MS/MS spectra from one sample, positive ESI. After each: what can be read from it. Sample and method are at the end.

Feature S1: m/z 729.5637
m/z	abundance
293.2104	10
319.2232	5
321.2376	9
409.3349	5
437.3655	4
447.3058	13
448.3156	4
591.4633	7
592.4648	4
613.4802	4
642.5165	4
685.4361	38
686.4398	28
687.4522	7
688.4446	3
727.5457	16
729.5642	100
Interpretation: Ion formula probably C43H78NaO7+. This scan alone may not settle the call. Observed at 12.1 min.

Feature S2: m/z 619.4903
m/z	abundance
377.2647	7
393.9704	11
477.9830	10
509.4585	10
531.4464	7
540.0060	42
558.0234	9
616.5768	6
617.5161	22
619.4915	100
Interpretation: The ion is C36H68NaO6+. This scan alone may not settle the call. Observed at 12.8 min.

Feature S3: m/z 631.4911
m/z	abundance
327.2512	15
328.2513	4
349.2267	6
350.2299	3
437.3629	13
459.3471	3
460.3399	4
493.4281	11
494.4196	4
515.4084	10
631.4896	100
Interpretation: Ion formula probably C37H68NaO6+. Observed at 12.4 min.
Fragment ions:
459.3471 C27H48NaO4+
493.4281 C31H57O4+
515.4084 C31H56NaO4+
631.4896 C37H68NaO6+ (precursor)

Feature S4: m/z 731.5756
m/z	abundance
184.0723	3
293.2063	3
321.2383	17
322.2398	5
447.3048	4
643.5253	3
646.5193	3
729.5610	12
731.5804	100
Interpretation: Ion formula probably C43H80NaO7+. Observed at 12.9 min.

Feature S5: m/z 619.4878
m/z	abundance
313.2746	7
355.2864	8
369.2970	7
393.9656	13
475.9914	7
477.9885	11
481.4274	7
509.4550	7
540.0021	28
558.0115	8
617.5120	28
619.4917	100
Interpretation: The ion is C36H68NaO6+. Observed at 12.7 min.

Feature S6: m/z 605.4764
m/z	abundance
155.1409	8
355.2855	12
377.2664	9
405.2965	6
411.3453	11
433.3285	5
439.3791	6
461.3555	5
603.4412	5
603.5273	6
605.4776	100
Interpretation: Ion C35H66NaO6+, likely [M+Na]+ of C35H66O6; structure open. Observed at 12.3 min.
Fragment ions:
355.2855 C21H39O4+
377.2664 C21H38NaO4+
405.2965 C23H42NaO4+
433.3285 C25H46NaO4+
439.3791 C27H51O4+
605.4776 C35H66NaO6+ (precursor)

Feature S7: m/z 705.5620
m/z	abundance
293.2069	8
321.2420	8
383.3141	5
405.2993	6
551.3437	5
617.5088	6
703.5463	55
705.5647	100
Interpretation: Ion formula probably C41H78NaO7+. This scan alone may not settle the call. Observed at 12.4 min.

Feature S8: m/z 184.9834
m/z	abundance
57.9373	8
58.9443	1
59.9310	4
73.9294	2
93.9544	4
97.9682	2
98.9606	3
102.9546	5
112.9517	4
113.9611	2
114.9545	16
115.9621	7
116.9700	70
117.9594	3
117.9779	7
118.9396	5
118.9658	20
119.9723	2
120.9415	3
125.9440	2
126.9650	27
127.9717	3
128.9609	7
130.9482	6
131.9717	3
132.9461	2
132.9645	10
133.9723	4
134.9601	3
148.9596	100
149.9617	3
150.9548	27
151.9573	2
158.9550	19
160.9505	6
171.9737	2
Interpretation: Likely inorganic or metal-containing ion. Observed at 13.2 min.

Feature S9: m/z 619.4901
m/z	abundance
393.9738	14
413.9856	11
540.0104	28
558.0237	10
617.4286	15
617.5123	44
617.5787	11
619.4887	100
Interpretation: The ion is C36H68NaO6+. This scan alone may not settle the call. Observed at 12.8 min.

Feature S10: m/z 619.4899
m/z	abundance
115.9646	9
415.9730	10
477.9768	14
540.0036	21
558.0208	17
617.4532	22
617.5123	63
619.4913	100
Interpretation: The ion is C36H68NaO6+. This scan alone may not settle the call. Some main peaks are unassigned, so the spectrum may be mixed. Observed at 12.7 min.

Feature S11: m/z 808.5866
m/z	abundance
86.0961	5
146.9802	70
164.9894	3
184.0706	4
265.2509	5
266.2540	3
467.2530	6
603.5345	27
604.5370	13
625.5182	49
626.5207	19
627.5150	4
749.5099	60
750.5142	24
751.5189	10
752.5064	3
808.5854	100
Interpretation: The ion is C44H84NNaO8P+. Observed at 13.1 min.
Fragment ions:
86.0961 C5H12N+
467.2530 C23H41NaO6P+
749.5099 C41H75NaO8P+
808.5854 C44H84NNaO8P+ (precursor)

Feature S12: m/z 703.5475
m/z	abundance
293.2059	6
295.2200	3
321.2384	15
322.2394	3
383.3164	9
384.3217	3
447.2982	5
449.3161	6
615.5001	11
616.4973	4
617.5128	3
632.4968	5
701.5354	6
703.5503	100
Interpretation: Ion formula probably C41H76NaO7+. Observed at 12.3 min.
Fragment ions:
321.2384 C18H34NaO3+
383.3164 C23H43O4+
615.5001 C39H67O5+
703.5503 C41H76NaO7+ (precursor)

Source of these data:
Source given for the study: food metagenome
MS platform: maXis
Run details: extract: ethanol-water (19:1); method: C18 reverse phase UHPLC, ESI positive, Bruker maXis impact HD; setting: solid material, frozen; material: Cheese_cow_soft_not_bloomy
Data set: GFOP - Food - Beverage - Data set 1
